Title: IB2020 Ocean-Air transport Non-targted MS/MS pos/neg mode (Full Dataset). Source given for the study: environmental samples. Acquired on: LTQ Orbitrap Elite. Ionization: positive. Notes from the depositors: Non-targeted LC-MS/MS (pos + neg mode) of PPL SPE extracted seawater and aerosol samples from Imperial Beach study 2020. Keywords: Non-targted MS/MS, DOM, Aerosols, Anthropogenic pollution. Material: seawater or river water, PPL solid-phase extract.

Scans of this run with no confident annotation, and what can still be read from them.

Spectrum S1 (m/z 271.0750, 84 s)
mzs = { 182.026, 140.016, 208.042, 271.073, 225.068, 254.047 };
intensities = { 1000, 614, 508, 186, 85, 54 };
[M+H]+ of C11H14N2O4S, probably 3-(Cystein-S-yl)paracetamol, CC(=O)Nc1ccc(O)c(SCC(N)C(=O)O)c1. Confidence 0.75.
Peak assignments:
140.016 C6H6NOS+ loss of C5H9NO3
182.026 C8H8NO2S+ (*Sc1cc(NC(C)=O)ccc1O)
208.042 C10H10NO2S+ loss of CH5NO2
225.068 C10H13N2O2S+ loss of CH2O2
254.047 C11H12NO4S+ loss of NH3
271.073 C11H15N2O4S+ (precursor)
Candidates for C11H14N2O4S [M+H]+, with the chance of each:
3-(Cystein-S-yl)paracetamol, CC(=O)Nc1ccc(O)c(SCC(N)C(=O)O)c1 0.75
other 0.25

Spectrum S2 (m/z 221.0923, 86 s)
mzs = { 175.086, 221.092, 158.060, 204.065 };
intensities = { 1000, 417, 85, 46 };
[M+H]+ of C11H12N2O3; best candidate, uncertain: Oxindolylalanine, NC(CC1C(=O)Nc2ccccc21)C(=O)O. Confidence 0.63.
Peak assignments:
158.060 C10H8NO+ loss of CH5NO2
175.086 C10H11N2O+ loss of CH2O2
204.065 C11H10NO3+ loss of NH3
221.092 C11H13N2O3+ (precursor)
Candidates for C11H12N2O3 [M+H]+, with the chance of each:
Oxindolylalanine, NC(CC1C(=O)Nc2ccccc21)C(=O)O 0.63
O=C(O)C1CC2c3ccccc3NOC2N1 0.04
2-(3-amino-2-oxo-3,4-dihydro-1H-quinolin-4-yl)acetic acid, NC1C(=O)Nc2ccccc2C1CC(=O)O 0.04
O=C(O)C1CC2(O)c3ccccc3NC2N1 0.03
other 0.26

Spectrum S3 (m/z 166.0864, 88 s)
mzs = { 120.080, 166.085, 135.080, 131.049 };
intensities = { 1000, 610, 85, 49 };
[M+H]+ of C9H11NO2, probably Phenylalanine, NC(Cc1ccccc1)C(=O)O. Confidence 0.75.
Peak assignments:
120.080 C8H10N+ phenylalanine immonium
131.049 C9H7O+ loss of H2O + NH3
166.085 C9H12NO2+ (precursor)
Candidates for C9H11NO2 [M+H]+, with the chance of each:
Phenylalanine, NC(Cc1ccccc1)C(=O)O 0.75
other 0.25

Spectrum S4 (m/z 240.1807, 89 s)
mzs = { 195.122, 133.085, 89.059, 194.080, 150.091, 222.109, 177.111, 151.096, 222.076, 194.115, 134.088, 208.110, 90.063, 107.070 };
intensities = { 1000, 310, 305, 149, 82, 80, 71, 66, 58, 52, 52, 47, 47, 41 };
C10H26NO5+; most likely C10H22O5 as [M+NH4]+. No structure assigned. Likely class: Organooxygen compounds. A better scan would help confirm this. Confidence 0.78.
Peak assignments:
89.059 C4H9O2+ loss of C6H17NO3
107.070 C4H11O3+ loss of C6H15NO2
151.096 C6H15O4+ loss of C4H11NO
177.111 C8H17O4+ loss of C2H9NO
195.122 C8H19O5+ loss of C2H7N
Candidates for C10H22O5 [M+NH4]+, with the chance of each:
3,6,9,12-Tetraoxatetradecan-1-ol, CCOCCOCCOCCOCCO 0.35
other 0.65

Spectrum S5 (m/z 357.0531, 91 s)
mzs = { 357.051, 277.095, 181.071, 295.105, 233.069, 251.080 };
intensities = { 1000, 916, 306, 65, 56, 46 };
Precursor loses SO3 to 277.095.

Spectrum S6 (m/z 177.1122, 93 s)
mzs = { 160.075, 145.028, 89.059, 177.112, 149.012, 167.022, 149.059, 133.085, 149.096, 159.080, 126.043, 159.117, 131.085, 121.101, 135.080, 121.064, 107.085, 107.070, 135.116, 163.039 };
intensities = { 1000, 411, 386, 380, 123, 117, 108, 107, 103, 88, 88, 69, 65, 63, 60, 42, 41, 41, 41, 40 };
Tentative composition C8H17O4+.

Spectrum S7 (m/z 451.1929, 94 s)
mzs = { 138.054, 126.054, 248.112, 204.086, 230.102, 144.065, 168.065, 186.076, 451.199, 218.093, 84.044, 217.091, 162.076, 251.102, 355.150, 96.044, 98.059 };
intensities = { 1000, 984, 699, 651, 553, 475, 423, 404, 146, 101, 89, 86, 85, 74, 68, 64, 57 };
Tentative composition C18H31N2O11+. Confidence 0.69.
Peak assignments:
84.044 C4H6NO+
96.044 C5H6NO+
98.059 C5H8NO+
126.054 C6H8NO2+
138.054 C7H8NO2+
144.065 C6H10NO3+
162.076 C6H12NO4+
168.065 C8H10NO3+
186.076 C8H12NO4+
204.086 C8H14NO5+
218.093 C13H14O3+•
230.102 C10H16NO5+
248.112 C10H18NO6+

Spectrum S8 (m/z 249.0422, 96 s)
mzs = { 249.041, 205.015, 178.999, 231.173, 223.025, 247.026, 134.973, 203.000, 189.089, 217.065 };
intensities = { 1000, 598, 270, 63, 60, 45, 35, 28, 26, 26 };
Reads as iron adduct ion (FeC8H17O5+). Confidence 0.78.

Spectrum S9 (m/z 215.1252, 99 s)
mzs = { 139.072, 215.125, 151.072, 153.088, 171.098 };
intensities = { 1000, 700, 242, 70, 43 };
[M+H]+ of C7H14N6O2; a weak lead is 2-N,4-N-bis(methoxymethyl)-1,3,5-triazine-2,4,6-triamine, COCNc1nc(N)nc(NCOC)n1 or something close to it. Confidence 0.51.
Candidates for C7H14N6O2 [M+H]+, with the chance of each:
2-N,2-N-bis(methoxymethyl)-1,3,5-triazine-2,4,6-triamine, COCN(COC)c1nc(N)nc(N)n1 0.30
2-N,4-N-bis(methoxymethyl)-1,3,5-triazine-2,4,6-triamine, COCNc1nc(N)nc(NCOC)n1 0.30
other 0.40

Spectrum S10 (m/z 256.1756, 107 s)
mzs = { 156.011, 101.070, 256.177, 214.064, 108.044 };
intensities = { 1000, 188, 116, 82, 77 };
Low-mass fragments fit 101.070 C4H9N2O+.

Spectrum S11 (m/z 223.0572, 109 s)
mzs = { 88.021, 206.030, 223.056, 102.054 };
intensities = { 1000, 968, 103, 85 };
[M+H]+ of C7H14N2O2S2; best candidate, uncertain: 2-amino-4-(dimethylcarbamothioylsulfanyl)butanoic acid, CN(C)C(=S)SCCC(N)C(=O)O. Likely class: Carboxylic acids and derivatives. Confidence 0.54.
Peak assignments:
88.021 C3H6NS+ loss of C4H9NO2S
102.054 C4H8NO2+ loss of C3H7NS2
206.030 C7H12NO2S2+ loss of NH3
223.056 C7H15N2O2S2+ (precursor)
Candidates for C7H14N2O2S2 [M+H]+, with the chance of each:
2-amino-4-(dimethylcarbamothioylsulfanyl)butanoic acid, CN(C)C(=S)SCCC(N)C(=O)O 0.54
other 0.46

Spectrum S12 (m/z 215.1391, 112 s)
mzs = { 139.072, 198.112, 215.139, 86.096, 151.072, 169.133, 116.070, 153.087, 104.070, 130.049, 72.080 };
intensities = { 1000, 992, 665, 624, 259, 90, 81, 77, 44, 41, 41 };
C10H19N2O3+; most likely C10H18N2O3 as [M+H]+. No structure assigned. Confidence 0.94.
Peak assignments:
72.080 C4H10N+ loss of C6H9NO3
86.096 C5H12N+ loss of C5H7NO3
104.070 C4H10NO2+ loss of C6H9NO
116.070 C5H10NO2+ loss of C5H9NO
130.049 C5H8NO3+ loss of C5H11N
169.133 C9H17N2O+ loss of CH2O2
198.112 C10H16NO3+ loss of NH3
215.139 C10H19N2O3+ (precursor)
Candidates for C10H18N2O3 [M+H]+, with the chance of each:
2-amino-5-oxo-5-piperidin-1-ylpentanoic acid, NC(CCC(=O)N1CCCCC1)C(=O)O (in silico) 0.13
other 0.87

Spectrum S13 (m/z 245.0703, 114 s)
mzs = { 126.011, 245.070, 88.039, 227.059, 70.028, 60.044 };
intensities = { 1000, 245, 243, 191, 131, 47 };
[M+H]+ of C8H12N4O3S; best candidate, uncertain: CON=C(C(=O)NCCO)c1csc(N)n1. Confidence 0.53.
Peak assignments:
60.044 C2H6NO+ loss of C6H7N3O2S
70.028 C3H4NO+ loss of C5H9N3O2S
88.039 C3H6NO2+ loss of C5H7N3OS
126.011 C4H4N3S+ loss of C4H9NO3
227.059 C8H11N4O2S+ loss of H2O
245.070 C8H13N4O3S+ (precursor)
Candidates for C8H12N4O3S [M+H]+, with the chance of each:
CON=C(C(=O)NCCO)c1csc(N)n1 0.53
other 0.47

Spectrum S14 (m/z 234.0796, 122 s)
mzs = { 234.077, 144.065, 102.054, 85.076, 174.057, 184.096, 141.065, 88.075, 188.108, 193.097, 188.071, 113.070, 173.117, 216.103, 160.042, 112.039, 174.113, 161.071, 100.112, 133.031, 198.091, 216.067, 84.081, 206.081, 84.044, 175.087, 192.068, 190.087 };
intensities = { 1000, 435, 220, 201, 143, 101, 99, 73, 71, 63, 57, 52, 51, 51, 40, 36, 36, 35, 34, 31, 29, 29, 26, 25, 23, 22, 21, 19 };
Tentative composition C9H16NO4S+. A better scan would help confirm this. Confidence 0.79.
Peak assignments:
84.044 C4H6NO+ loss of C5H10O3S
84.081 C5H10N+ loss of C4H6O4S
88.075 C4H10NO+ loss of C5H6O3S
100.112 C6H14N+ loss of C3H2O4S
102.054 C4H8NO2+ loss of C5H8O2S
112.039 C5H6NO2+ loss of C4H10O2S
133.031 C5H9O2S+ loss of C4H7NO2
144.065 C6H10NO3+ loss of C3H6OS
160.042 C6H10NO2S+ loss of C3H6O2
174.057 C7H12NO2S+ loss of C2H4O2
184.096 C9H14NO3+ loss of H2OS
192.068 C7H14NO3S+ loss of C2H2O
234.077 C9H16NO4S+ (precursor)

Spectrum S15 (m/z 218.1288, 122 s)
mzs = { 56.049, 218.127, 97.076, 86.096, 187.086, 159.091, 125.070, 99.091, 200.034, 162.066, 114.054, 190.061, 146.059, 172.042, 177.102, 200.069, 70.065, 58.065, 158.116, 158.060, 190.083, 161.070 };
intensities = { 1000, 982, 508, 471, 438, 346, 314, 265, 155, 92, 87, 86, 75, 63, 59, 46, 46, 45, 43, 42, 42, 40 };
[M+H]+ of C12H15N3O, probably Noramidopyrine, CNc1c(C)n(C)n(-c2ccccc2)c1=O. Likely class: Azoles. Confidence 0.78.
Peak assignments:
56.049 C3H6N+ loss of C9H10N2O
58.065 C3H8N+ loss of C9H8N2O
70.065 C4H8N+ loss of C8H8N2O
86.096 C5H12N+ loss of C7H4N2O
97.076 C5H9N2+ loss of C7H7NO
99.091 C5H11N2+ loss of C7H5NO
125.070 C6H9N2O+ loss of C6H7N
146.059 C9H8NO+ loss of C3H8N2
158.060 C10H8NO+ loss of C2H8N2
159.091 C10H11N2+ loss of C2H5NO
161.070 C9H9N2O+ loss of C3H7N
162.066 C8H8N3O+ loss of C4H8
177.102 C10H13N2O+ loss of C2H3N
187.086 C11H11N2O+ loss of CH5N
218.127 C12H16N3O+ (precursor)
Candidates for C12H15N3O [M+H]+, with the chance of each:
Noramidopyrine, CNc1c(C)n(C)n(-c2ccccc2)c1=O 0.78
other 0.22

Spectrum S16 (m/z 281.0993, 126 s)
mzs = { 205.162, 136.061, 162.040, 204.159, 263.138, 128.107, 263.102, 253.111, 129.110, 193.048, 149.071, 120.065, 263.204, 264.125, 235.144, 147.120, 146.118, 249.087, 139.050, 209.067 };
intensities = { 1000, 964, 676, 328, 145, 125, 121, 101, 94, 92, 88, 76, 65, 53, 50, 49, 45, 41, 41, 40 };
C10H13N6O4+; most likely C10H12N6O4 as [M+H]+. No structure assigned.

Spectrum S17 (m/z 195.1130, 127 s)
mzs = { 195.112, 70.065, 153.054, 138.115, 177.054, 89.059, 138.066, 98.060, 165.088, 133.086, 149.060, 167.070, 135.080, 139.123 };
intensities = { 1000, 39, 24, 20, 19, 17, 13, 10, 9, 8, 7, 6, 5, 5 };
Tentative composition C10H15N2O2+. Confidence 0.80.
Peak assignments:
70.065 C4H8N+ loss of C6H7NO2
98.060 C5H8NO+ loss of C5H7NO
135.080 C9H11O+ loss of CH4N2O
139.123 C8H15N2+ loss of C2O2
149.060 C9H9O2+ loss of CH6N2
195.112 C10H15N2O2+ (precursor)
Candidates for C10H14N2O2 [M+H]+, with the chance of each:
O=C1C2CCCN2C(=O)C2CCCN12 0.17
other 0.83

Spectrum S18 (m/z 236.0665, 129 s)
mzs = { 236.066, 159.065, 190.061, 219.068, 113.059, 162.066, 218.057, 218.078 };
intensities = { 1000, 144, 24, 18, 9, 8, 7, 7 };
Tentative composition C10H10N3O4+. The call may need more than this one scan.

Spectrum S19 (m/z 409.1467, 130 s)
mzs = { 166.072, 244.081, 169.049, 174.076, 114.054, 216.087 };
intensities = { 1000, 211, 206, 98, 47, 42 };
Ranked ion formulas (unconfirmed): C16H21N6O7+ (92% of fragment height). If right, neutral C16H20N6O7, [M+H]+. If C16H21N6O7+: assigned ions: 216.087 C10H10N5O+, 174.076 C7H12NO4+, 169.049 C8H9O4+, 166.072 C6H8N5O+, 114.054 C5H8NO2+.
